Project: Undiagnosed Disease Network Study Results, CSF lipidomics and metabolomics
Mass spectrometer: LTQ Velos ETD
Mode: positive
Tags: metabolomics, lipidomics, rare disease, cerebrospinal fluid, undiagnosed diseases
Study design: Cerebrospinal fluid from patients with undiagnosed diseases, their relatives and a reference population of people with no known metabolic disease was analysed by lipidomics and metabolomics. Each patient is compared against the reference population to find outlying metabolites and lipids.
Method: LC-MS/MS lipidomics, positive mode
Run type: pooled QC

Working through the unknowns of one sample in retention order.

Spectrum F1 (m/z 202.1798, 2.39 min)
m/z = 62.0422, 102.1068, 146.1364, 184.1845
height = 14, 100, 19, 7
Best ion formula, uncertain: C11H24NO2+. Much of the strong signal is not assigned to this ion.

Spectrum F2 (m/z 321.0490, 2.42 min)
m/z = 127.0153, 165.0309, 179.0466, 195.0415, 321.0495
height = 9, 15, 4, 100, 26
Formula candidates: C8H19O9P2+, score 0.74; C14H15ClNaO5+, score 0.16. If right, neutral C8H18O9P2, [M+H]+. Under C8H19O9P2+: fragments: 195.0415 C6H12O5P+, 165.0309 C5H10O4P+, 127.0153 C2H8O4P+. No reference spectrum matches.

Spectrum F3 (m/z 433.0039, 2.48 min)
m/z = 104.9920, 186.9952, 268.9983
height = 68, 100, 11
Likely salt cluster ion: C10H15O10Na6+. (p = 0.87)

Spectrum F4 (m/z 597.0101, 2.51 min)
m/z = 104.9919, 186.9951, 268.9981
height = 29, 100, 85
Likely salt cluster ion: C14H21O14Na8+. (p = 0.94)

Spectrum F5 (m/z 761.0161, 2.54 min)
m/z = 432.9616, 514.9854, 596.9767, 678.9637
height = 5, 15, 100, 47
Likely salt cluster ion: C18H27O18Na10+. A better scan would help confirm this. (p = 0.84)

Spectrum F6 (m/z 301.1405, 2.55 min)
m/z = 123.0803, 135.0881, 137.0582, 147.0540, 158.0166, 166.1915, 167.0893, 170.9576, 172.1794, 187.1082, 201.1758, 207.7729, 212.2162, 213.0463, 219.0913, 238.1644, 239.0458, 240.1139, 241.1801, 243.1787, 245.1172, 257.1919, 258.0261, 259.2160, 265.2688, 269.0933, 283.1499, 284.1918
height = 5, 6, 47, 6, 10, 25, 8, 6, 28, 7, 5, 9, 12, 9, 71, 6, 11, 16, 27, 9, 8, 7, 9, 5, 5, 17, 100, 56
Best ion formula, uncertain: C16H22NaO4+. A better scan would help confirm this.

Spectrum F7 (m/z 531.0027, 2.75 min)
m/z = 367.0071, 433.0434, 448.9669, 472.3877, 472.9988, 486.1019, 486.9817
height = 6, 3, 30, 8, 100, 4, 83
Likely inorganic or metal-containing ion. A better scan would help confirm this. (p = 0.57)

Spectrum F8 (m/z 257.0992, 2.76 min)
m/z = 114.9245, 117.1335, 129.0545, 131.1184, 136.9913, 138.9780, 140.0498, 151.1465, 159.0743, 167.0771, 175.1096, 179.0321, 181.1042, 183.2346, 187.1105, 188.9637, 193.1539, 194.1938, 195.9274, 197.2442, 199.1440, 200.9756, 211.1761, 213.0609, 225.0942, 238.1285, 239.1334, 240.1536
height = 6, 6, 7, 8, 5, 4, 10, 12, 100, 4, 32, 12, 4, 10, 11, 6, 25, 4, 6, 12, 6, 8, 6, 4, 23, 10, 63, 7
Fragments with one fitting formula: 129.0545 C6H9O3+. No formula scored well. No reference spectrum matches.

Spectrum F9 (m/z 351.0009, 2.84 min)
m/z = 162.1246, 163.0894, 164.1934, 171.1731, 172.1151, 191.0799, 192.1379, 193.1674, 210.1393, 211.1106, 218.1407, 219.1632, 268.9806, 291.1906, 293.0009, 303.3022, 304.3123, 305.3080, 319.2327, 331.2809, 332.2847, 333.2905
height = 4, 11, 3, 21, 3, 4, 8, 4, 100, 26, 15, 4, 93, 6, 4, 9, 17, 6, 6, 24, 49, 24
Likely salt cluster ion: C8H12O8Na5+. A better scan would help confirm this. (p = 0.95)

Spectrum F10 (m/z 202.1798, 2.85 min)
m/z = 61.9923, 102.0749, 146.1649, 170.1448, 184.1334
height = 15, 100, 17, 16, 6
Best ion formula, uncertain: C11H24NO2+. Much of the strong signal is not assigned to this ion.

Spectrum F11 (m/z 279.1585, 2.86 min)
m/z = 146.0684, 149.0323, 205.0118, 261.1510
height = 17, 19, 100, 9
The ion is C16H23O4+. A better scan would help confirm this. Much of the strong signal is not assigned to this ion.

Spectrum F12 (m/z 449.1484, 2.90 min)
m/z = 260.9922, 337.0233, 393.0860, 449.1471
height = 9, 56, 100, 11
Losses from the precursor: C4H8 to 393.0860. Formula candidates: C19H31O8P2+, score 0.09. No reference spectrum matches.

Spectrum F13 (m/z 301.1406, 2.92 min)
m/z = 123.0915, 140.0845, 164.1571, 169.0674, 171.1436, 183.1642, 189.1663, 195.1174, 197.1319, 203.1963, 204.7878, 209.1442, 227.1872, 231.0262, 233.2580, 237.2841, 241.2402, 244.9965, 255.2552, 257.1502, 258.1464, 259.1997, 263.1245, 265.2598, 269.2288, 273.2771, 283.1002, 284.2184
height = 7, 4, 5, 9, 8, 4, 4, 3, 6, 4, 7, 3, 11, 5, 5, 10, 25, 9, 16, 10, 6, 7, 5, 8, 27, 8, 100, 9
The ion is C16H22NaO4+. Another ion of the same compound would help confirm this.

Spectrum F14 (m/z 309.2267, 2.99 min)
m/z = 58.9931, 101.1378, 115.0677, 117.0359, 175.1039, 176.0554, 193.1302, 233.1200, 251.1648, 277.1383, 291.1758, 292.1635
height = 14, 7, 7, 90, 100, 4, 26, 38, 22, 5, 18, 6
The ion is C15H33O6+. A better scan would help confirm this. Much of the strong signal is not assigned to this ion.

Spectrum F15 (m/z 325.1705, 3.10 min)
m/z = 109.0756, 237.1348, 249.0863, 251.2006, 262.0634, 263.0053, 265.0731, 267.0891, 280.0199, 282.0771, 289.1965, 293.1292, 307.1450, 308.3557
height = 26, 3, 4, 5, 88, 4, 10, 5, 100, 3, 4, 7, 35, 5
The ion is C20H22FN2O+. A better scan would help confirm this. Much of the strong signal is not assigned to this ion.

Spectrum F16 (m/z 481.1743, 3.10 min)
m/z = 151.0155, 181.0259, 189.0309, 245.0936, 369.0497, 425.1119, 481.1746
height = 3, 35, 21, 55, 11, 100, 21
Losses from the precursor: C4H8 to 425.1119. Formula candidates: C20H35O9P2+, score 0.17. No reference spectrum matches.

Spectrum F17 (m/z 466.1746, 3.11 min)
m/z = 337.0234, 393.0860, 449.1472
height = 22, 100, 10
Formula candidates: C28H24N3O4+, score 0.89. If right, neutral C28H23N3O4, [M+H]+. Under C28H24N3O4+: main product ions: 449.1472 C28H21N2O4+, 393.0860 C24H13N2O4+. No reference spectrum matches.

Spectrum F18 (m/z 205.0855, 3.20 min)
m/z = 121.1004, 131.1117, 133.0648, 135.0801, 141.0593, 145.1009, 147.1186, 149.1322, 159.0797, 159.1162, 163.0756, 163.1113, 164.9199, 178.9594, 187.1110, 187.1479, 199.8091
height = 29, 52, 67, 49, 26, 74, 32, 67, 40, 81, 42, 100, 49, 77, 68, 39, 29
Best ion formula, uncertain: C12H13O3+. A better scan would help confirm this.

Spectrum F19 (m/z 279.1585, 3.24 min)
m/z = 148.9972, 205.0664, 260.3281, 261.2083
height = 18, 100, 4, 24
Best ion formula, uncertain: C16H23O4+. A better scan would help confirm this. Much of the strong signal is not assigned to this ion.
